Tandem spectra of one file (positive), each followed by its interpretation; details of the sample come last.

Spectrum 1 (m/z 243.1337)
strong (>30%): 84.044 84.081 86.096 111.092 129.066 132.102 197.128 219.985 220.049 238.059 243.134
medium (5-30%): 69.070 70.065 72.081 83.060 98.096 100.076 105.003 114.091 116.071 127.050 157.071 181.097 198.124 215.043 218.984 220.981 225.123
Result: Ion C11H19N2O4+, likely [M+H]+ of C11H18N2O4; structure open. Confidence 0.79. It comes off at 26 s.
Peaks: 243.134 = precursor; 225.123 = C11H17N2O3+ (H2O lost); 197.128 = C10H17N2O2+ (CH2O2 lost); 181.097 = C9H13N2O2+ (C2H6O2 lost); 132.102 = C6H14NO2+ (C5H5NO2 lost); 129.066 = C5H9N2O2+ (C6H10O2 lost); 127.050 = C5H7N2O2+ (C6H12O2 lost); 116.071 = C5H10NO2+ (C6H9NO2 lost); 114.091 = C6H12NO+ (C5H7NO3 lost); 111.092 = C6H11N2+ (C5H8O4 lost); 100.076 = C5H10NO+ (C6H9NO3 lost); 98.096 = C6H12N+ (C5H7NO4 lost); 86.096 = C5H12N+ (C6H7NO4 lost); 84.081 = C5H10N+ (C6H9NO4 lost); 84.044 = C4H6NO+ (C7H13NO3 lost); 83.060 = C4H7N2+ (C7H12O4 lost); 72.081 = C4H10N+ (C7H9NO4 lost); 70.065 = C4H8N+ (C7H11NO4 lost); 69.070 = C5H9+ (C6H10N2O4 lost)
Possible structures for C11H18N2O4 [M+H]+ (probability): Pyroglutamylleucine, CC(C)CC(NC(=O)C1CCC(=O)N1)C(=O)O: 15%; 2-[(5-oxopyrrolidine-2-carbonyl)amino]hexanoic acid, CCCCC(NC(=O)C1CCC(=O)N1)C(=O)O: 5%; PyroglutamylIsoleucine, CCC(C)C(NC(=O)C1CCC(=O)N1)C(=O)O: 5%; other: 75%

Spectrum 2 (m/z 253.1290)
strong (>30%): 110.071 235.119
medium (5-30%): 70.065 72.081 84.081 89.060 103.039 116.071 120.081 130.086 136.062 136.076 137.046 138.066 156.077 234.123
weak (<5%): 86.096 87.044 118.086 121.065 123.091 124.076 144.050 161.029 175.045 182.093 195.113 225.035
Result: [M+H]+ of C11H16N4O3; a weak lead is Histidylproline, NC(Cc1c[nH]cn1)C(=O)N1CCCC1C(=O)O or something close to it. Likely class: Carboxylic acids and derivatives. Confidence 0.58. It comes off at 21 s.
Peaks: 235.119 = C11H15N4O2+ (H2O lost); 182.093 = C8H12N3O2+ (C3H5NO lost); 156.077 = C6H10N3O2+ (C5H7NO lost); 138.066 = C6H8N3O+ (C5H9NO2 lost); 137.046 = C5H5N4O+ (C6H12O2 lost); 136.076 = C8H10NO+ (C3H7N3O2 lost); 130.086 = C6H12NO2+ (C5H5N3O lost); 121.065 = C8H9O+ (C3H8N4O2 lost); 120.081 = C8H10N+ (C3H7N3O3 lost); 118.086 = C5H12NO2+ (C6H5N3O lost); 116.071 = C5H10NO2+ (C6H7N3O lost); 110.071 = C5H8N3+ (C6H9NO3 lost); 103.039 = C4H7O3+ (C7H10N4 lost); 87.044 = C4H7O2+ (C7H10N4O lost); 84.081 = C5H10N+ (C6H7N3O3 lost); 72.081 = C4H10N+ (C7H7N3O3 lost); 70.065 = C4H8N+ (C7H9N3O3 lost)
Possible structures for C11H16N4O3 [M+H]+ (probability): Histidylproline, NC(Cc1c[nH]cn1)C(=O)N1CCCC1C(=O)O: 58%; other: 42%

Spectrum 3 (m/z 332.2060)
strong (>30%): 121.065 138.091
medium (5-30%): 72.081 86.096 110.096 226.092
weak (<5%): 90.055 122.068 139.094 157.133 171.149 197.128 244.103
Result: Best ion formula, uncertain: C16H30NO6+. This spectrum alone may not be enough to confirm it. Confidence 0.63. It comes off at 25 s.
Peaks: 121.065 = C8H9O+

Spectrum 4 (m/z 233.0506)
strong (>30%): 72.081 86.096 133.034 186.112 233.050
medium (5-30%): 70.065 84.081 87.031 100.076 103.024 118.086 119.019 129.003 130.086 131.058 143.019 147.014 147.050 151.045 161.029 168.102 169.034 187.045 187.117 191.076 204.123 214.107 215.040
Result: Neutral losses: H2O to 215.040, CH2O2 to 187.045. It comes off at 21 s.

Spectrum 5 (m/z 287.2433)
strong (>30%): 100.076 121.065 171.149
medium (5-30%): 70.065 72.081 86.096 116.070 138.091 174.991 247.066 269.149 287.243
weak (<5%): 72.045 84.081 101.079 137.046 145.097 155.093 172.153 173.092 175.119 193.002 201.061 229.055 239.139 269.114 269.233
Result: [M+H]+ of C14H30N4O2; best candidate, uncertain: N1,N12-Diacetylspermine, CC(=O)NCCCNCCCCNCCCNC(C)=O. Confidence 0.62. It comes off at 23 s.
Peaks: 287.243 = precursor; 171.149 = C9H19N2O+ (C5H12N2O lost); 145.097 = C6H13N2O2+ (C8H18N2 lost); 138.091 = C8H12NO+ (C6H19N3O lost); 121.065 = C8H9O+ (C6H22N4O lost); 116.070 = C5H10NO2+ (C9H21N3 lost); 100.076 = C5H10NO+ (C9H21N3O lost); 86.096 = C5H12N+; 84.081 = C5H10N+; 72.081 = C4H10N+; 70.065 = C4H8N+
Possible structures for C14H30N4O2 [M+H]+ (probability): N1,N12-Diacetylspermine, CC(=O)NCCCNCCCCNCCCNC(C)=O: 62%; other: 38%

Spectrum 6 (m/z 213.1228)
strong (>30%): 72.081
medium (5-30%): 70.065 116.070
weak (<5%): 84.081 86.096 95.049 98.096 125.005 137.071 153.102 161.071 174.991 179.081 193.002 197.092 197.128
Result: Ion C10H17N2O3+, likely [M+H]+ of C10H16N2O3; structure open. Confidence 0.88. It comes off at 22 s.
Peaks: 197.092 = C9H13N2O3+ (CH4 lost); 179.081 = C9H11N2O2+ (CH6O lost); 116.070 = C5H10NO2+ (C5H7NO lost); 95.049 = C6H7O+ (C4H10N2O2 lost); 72.081 = C4H10N+ (C6H7NO3 lost); 70.065 = C4H8N+ (C6H9NO3 lost)

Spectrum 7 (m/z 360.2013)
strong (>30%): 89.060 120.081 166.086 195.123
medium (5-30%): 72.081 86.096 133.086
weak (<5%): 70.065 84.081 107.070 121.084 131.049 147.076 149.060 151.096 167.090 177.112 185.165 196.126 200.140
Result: Tentative formulas, best first: C17H30NO7+, score 0.71. Under C17H30NO7+: main product ions: 195.123 C8H19O5+, 166.086 C9H12NO2+, 89.060 C4H9O2+. It comes off at 26 s.

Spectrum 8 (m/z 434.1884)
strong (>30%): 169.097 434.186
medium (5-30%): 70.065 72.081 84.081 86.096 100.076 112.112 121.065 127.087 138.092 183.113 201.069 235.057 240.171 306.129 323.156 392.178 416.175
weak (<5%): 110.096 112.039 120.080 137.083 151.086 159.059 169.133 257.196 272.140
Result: Ion C17H32N5O4S2+, likely [M+H]+ of C17H31N5O4S2; structure open. Confidence 0.83. It comes off at 26 s.
Peaks: 434.186 = precursor; 392.178 = C15H30N5O3S2+ (C2H2O lost); 323.156 = C12H27N4O2S2+ (C5H5NO2 lost); 306.129 = C12H24N3O2S2+ (C5H8N2O2 lost); 272.140 = C15H18N3O2+ (C2H14N2O2S2 lost); 257.196 = C12H25N4O2+ (C5H7NO2S2 lost); 240.171 = C12H22N3O2+ (C5H10N2O2S2 lost); 183.113 = C9H15N2O2+; 169.133 = C9H17N2O+; 169.097 = C8H13N2O2+; 159.059 = C6H11N2OS+; 151.086 = C8H11N2O+; 138.092 = C8H12NO+; 137.083 = C8H11NO+•; 127.087 = C6H11N2O+; 121.065 = C8H9O+; 120.080 = C8H10N+; 112.112 = C7H14N+; 112.039 = C5H6NO2+; 110.096 = C7H12N+; 100.076 = C5H10NO+; 86.096 = C5H12N+; 84.081 = C5H10N+; 72.081 = C4H10N+; 70.065 = C4H8N+

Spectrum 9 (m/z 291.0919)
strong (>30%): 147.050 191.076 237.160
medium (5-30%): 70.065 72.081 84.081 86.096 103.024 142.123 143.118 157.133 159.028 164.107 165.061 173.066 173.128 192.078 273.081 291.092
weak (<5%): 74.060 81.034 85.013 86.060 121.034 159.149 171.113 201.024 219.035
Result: Neutral losses: H2O to 273.081. Small ions: 164.107 C10H14NO+, 86.096 C5H12N+, 84.081 C5H10N+, 72.081 C4H10N+, 70.065 C4H8N+. Commonly read as 86.096 (leucine or isoleucine immonium), though other structures fit. It comes off at 24 s.

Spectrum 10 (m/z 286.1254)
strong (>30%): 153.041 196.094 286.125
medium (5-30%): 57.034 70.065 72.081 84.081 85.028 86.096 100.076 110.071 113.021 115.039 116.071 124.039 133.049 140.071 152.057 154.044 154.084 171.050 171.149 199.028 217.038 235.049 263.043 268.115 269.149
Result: Best ion formula, uncertain: C11H21NNaO6+. This ion alone may not settle the call. It comes off at 24 s.

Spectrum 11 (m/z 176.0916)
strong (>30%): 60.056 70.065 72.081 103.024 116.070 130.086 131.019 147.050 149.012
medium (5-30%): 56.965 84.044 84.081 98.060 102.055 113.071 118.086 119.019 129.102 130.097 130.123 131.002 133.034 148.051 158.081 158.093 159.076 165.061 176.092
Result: Ion C7H14NO4+, likely [M+H]+ of C7H13NO4; structure open. Confidence 0.81. It comes off at 21 s.
Peaks: 176.092 = precursor; 158.081 = C7H12NO3+ (H2O lost); 130.086 = C6H12NO2+ (CH2O2 lost); 118.086 = C5H12NO2+ (C2H2O2 lost); 116.070 = C5H10NO2+ (C2H4O2 lost); 102.055 = C4H8NO2+ (C3H6O2 lost); 98.060 = C5H8NO+ (C2H6O3 lost); 84.081 = C5H10N+ (C2H4O4 lost); 84.044 = C4H6NO+ (C3H8O3 lost); 72.081 = C4H10N+ (C3H4O4 lost); 70.065 = C4H8N+ (C3H6O4 lost)

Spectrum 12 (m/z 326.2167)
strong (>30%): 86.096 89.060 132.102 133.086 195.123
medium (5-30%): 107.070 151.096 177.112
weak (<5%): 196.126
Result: Best ion formula, uncertain: C14H32NO7+. This ion alone may not settle the call. Confidence 0.72. It comes off at 23 s.
Peaks: 195.123 = C8H19O5+ (C6H13NO2 lost); 177.112 = C8H17O4+ (C6H15NO3 lost); 151.096 = C6H15O4+ (C8H17NO3 lost); 132.102 = C6H14NO2+ (C8H18O5 lost); 107.070 = C4H11O3+; 89.060 = C4H9O2+; 86.096 = C5H12N+

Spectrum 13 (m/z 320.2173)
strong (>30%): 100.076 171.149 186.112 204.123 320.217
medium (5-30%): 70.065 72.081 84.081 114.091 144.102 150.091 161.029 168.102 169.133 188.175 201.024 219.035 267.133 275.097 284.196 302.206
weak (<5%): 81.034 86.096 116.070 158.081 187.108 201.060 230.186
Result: Ion C14H30N3O5+, likely [M+H]+ of C14H29N3O5; structure open. Confidence 0.85. It comes off at 21 s.
Peaks: 320.217 = precursor; 302.206 = C14H28N3O4+ (H2O lost); 284.196 = C14H26N3O3+ (2 H2O lost); 204.123 = C9H18NO4+ (C5H12N2O lost); 188.175 = C9H22N3O+ (C5H8O4 lost); 186.112 = C9H16NO3+ (C5H14N2O2 lost); 171.149 = C9H19N2O+ (C5H11NO4 lost); 169.133 = C9H17N2O+ (C5H13NO4 lost); 168.102 = C9H14NO2+ (C5H16N2O3 lost); 150.091 = C9H12NO+ (C5H18N2O4 lost); 144.102 = C7H14NO2+ (C7H16N2O3 lost); 116.070 = C5H10NO2+; 114.091 = C6H12NO+; 100.076 = C5H10NO+; 86.096 = C5H12N+; 84.081 = C5H10N+; 72.081 = C4H10N+; 70.065 = C4H8N+

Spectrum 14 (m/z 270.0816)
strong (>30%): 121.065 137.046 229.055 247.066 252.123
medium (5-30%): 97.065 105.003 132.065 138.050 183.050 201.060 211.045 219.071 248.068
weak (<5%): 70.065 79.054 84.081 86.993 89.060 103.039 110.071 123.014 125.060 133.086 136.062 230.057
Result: Best ion formula, uncertain: C9H12N5O5+. This ion alone may not settle the call. It comes off at 22 s.

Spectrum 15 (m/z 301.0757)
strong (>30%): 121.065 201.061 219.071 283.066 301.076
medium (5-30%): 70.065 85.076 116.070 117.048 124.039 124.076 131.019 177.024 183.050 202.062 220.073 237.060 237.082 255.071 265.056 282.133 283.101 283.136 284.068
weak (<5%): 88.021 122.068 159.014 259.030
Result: Neutral losses: H2O to 283.066, CH2O2 to 255.071, CH2O2 + H2O to 237.060. Small ions: 116.070 C5H10NO2+, 85.076 C4H9N2+, 70.065 C4H8N+. It comes off at 23 s.

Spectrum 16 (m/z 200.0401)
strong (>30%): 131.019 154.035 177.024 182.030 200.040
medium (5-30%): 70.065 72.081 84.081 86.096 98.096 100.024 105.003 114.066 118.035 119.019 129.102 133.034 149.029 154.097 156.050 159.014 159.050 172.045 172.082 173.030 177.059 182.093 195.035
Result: Neutral losses: H2O to 182.030, CO to 172.045, CO2 to 156.050, CH2O2 to 154.035. It comes off at 22 s.

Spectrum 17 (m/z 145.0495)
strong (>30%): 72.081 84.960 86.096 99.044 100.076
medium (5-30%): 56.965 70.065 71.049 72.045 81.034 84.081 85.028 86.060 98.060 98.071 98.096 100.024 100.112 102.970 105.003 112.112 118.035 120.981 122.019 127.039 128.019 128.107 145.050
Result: Neutral losses: H2O to 127.039, CH2O2 to 99.044, CH2O2 + H2O to 81.034, C2H2O3 to 71.049. Small ions: 85.028 C4H5O2+, 81.034 C5H5O+, 72.045 C3H6NO+, 71.049 C4H7O+. It comes off at 26 s.

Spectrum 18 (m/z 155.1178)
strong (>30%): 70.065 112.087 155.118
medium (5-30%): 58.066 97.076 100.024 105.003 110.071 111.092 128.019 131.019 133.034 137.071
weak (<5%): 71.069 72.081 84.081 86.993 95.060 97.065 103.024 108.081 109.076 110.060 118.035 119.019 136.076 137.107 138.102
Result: Ion formula C8H15N2O+; adduct and structure open. It comes off at 24 s.

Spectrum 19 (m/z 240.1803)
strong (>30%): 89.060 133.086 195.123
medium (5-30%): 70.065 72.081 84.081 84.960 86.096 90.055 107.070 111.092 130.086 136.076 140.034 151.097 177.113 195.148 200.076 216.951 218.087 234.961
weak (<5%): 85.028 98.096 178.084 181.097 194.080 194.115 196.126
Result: Ion C10H26NO5+, likely [M+NH4]+ of C10H22O5; structure open. Confidence 0.79. It comes off at 25 s.
Peaks: 195.123 = C8H19O5+ (C2H7N lost); 177.113 = C8H17O4+ (C2H9NO lost); 151.097 = C6H15O4+ (C4H11NO lost); 107.070 = C4H11O3+ (C6H15NO2 lost); 89.060 = C4H9O2+ (C6H17NO3 lost)
Possible structures for C10H22O5 [M+NH4]+ (probability): 3,6,9,12-Tetraoxatetradecan-1-ol, CCOCCOCCOCCOCCO: 32%; other: 68%

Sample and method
Organism or sample type: Homo sapiens
Mass spectrometer: Q Exactive
Study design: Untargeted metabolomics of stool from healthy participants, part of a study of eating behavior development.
Sample: extract: ethanol-water (9:1); material: stool; clinical group: healthy; method: C18 RP-UHPLC, Q Exactive, positive mode
Dataset: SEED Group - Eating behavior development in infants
Keywords: Metabolomics
